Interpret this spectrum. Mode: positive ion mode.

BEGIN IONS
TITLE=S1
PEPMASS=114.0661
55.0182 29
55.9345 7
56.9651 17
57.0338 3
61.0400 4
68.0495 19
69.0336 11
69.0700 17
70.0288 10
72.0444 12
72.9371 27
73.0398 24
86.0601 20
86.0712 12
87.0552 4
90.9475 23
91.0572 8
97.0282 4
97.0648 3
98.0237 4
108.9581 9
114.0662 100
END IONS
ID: Tentative composition C4H8N3O+. RT = 79 s Collision energy 40.

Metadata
Sample origin: Canis lupus familiaris
MS platform: Thermo Q Exactive Orbitrap
Material: serum
This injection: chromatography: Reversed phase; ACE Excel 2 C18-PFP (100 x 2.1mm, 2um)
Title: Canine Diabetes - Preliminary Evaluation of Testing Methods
